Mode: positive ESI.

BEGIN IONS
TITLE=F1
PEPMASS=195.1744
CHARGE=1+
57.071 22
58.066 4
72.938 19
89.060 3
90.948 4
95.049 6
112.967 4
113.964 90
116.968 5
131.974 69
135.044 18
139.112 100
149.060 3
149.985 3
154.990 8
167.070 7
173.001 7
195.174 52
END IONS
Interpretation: Composition C13H23O+; not identified further. This scan alone may not settle the call. RT 153 s.

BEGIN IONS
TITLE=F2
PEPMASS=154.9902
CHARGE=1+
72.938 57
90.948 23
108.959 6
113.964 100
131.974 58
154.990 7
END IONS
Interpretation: Likely inorganic or metal-containing ion. RT 148 s.

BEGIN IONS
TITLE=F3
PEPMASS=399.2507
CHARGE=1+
55.055 37 C4H7+
57.071 87 C4H9+
59.050 9 C3H7O+
67.054 2
83.086 37 C6H11+
98.985 22 H4O4P+
101.097 57 C6H13O+
125.000 8 C2H6O4P+
143.010 17 C2H8O5P+
199.073 100 C6H16O5P+
243.099 3
296.294 3
299.162 38 C12H28O6P+
299.193 5
391.142 3
399.252 4 precursor
END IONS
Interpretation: Tentatively Tri(butoxyethyl)phosphate, CCCCOCCOP(=O)(OCCOCCCC)OCCOCCCC (C18H39O7P, [M+H]+). RT 154 s.
Structure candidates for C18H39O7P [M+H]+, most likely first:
  Tri(butoxyethyl)phosphate, CCCCOCCOP(=O)(OCCOCCCC)OCCOCCCC (57%)
  none of these (43%)

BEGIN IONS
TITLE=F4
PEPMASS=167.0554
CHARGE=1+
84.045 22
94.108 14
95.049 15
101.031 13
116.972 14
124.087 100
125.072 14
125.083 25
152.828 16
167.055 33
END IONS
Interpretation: No confident formula. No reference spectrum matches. RT 161 s.

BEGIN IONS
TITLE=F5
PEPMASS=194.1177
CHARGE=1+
58.066 22 C3H8N+
95.050 6 C6H7O+
109.101 4 C8H13+
111.969 6
129.979 4
135.044 59 C8H7O2+
168.184 4
194.117 100 precursor
END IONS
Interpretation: Tentatively (4-carboxyphenyl)methyl-trimethylazanium, C[N+](C)(C)Cc1ccc(C(=O)O)cc1 or a related isomer (C11H16NO2, [M]+). RT 155 s.
Structure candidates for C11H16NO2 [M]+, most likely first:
  (4-carboxyphenyl)methyl-trimethylazanium, C[N+](C)(C)Cc1ccc(C(=O)O)cc1 (35%)
  (3-carboxyphenyl)methyl-trimethylazanium, C[N+](C)(C)Cc1cccc(C(=O)O)c1 (6%)
  none of these (59%)

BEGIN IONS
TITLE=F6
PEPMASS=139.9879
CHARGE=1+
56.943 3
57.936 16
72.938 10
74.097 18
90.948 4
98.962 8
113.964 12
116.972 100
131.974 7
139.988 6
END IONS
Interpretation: Likely inorganic or metal-containing ion. RT 144 s.

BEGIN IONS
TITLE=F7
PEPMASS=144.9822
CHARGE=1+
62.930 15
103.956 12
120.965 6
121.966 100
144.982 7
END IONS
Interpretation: Likely inorganic or metal-containing ion. RT 281 s.

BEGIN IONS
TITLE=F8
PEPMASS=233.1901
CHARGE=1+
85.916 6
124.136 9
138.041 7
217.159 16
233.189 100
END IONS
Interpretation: Tentative composition C16H25O+. RT 149 s.

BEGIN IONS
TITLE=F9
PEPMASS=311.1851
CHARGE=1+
57.071 15 C4H9+
67.926 4
76.919 5
111.044 9 C6H7O2+
153.054 5 C8H9O3+
178.102 5
209.117 100 C12H17O3+
210.120 8
235.248 5
237.112 75 C13H17O4+
255.122 13 C13H19O5+
293.174 6 C17H25O4+
END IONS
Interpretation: C17H27O5+; most likely C17H26O5 as [M+H]+. No structure assigned. RT 142 s.

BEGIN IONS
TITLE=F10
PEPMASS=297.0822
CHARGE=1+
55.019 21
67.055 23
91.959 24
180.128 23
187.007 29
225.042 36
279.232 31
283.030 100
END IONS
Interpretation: Likely siloxane background ion. This scan alone may not settle the call. RT 156 s.

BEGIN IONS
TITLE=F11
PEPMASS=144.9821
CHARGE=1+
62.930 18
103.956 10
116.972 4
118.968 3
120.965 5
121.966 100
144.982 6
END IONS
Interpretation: Likely inorganic or metal-containing ion. RT 311 s.

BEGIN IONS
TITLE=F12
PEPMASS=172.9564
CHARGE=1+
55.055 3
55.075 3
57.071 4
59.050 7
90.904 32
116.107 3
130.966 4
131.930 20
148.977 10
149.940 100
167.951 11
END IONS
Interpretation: Likely inorganic or metal-containing ion. RT 141 s.

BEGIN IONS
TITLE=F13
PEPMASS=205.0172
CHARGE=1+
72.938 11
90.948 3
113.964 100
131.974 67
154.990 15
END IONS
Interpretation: Likely inorganic or metal-containing ion. RT 143 s.

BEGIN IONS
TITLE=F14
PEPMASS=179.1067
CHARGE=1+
57.034 85 C3H5O+
58.066 14
72.938 7
88.969 6
91.055 6 C7H7+
102.949 5
103.956 6
113.964 25
116.972 7
119.049 34 C8H7O+
128.951 19
131.974 16
141.960 6
146.961 15
151.075 23 C9H11O2+
155.933 6
155.975 51
179.107 100 precursor
END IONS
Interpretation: C11H15O2+; most likely C11H14O2 as [M+H]+. No structure assigned. RT 144 s.

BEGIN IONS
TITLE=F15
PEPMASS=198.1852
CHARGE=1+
50.993 4
91.055 18 C7H7+
102.092 13 C5H12NO+
115.964 19
133.974 9
158.154 100 C9H20NO+
198.185 35 precursor
END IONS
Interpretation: Tentative composition C12H24NO+. RT 140 s.

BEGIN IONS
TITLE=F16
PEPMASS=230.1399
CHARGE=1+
54.904 5
71.002 5
124.087 7 C6H10N3+
148.087 12 C8H10N3+
189.113 8 C10H13N4+
230.140 100 precursor
END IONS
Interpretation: Tentative composition C12H16N5+. RT 156 s.

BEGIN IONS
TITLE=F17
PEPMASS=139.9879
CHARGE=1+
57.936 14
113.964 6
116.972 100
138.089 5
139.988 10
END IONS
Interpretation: Likely inorganic or metal-containing ion. RT 175 s.

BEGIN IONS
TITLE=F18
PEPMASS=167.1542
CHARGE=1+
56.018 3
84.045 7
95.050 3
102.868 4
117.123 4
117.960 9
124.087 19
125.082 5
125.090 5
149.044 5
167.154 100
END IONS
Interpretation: No confident formula. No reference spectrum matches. RT 160 s.

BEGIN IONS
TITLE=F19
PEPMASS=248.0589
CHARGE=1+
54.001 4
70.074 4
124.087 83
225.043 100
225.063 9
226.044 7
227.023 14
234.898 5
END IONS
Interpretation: Likely siloxane background ion. RT 139 s.

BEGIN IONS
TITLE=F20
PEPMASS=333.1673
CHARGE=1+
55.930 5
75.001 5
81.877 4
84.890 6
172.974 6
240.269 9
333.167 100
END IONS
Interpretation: Tentative composition C17H26NaO5+. This scan alone may not settle the call. RT 142 s.

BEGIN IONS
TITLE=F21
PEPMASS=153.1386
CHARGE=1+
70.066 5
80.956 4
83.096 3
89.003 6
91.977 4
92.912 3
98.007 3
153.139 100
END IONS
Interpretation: Composition C9H17N2+; not identified further. This scan alone may not settle the call. RT 343 s.

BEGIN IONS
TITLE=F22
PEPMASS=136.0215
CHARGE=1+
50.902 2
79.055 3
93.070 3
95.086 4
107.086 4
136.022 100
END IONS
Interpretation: Tentative composition C7H6NS+. This scan alone may not settle the call. RT 158 s.

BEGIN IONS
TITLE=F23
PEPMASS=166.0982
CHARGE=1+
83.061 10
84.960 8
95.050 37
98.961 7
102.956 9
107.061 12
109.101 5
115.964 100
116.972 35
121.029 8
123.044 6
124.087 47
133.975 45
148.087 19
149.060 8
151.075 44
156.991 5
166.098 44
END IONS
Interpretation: C8H12N3O+; most likely C8H11N3O as [M+H]+. No structure assigned. RT 146 s.

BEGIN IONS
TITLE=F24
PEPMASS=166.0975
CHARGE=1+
57.054 4
72.044 4 C3H6NO+
83.061 7 C4H7N2+
95.928 4
102.956 5
115.964 20
116.972 12
124.087 100 C6H10N3+
125.071 14 C6H9N2O+
125.082 6
133.975 5
166.097 49 precursor
END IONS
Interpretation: C8H12N3O+; most likely C8H11N3O as [M+H]+. No structure assigned. This scan alone may not settle the call. RT 343 s.

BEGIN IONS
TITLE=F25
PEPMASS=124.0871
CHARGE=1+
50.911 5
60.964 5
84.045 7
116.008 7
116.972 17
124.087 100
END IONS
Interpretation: Composition C6H10N3+; not identified further. This scan alone may not settle the call. RT 326 s.

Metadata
Organism listed for the study: Rattus norvegicus
MS platform: Q Exactive
Method: wash method
Dataset: ONR Primary - Stool and Plasma
Keywords: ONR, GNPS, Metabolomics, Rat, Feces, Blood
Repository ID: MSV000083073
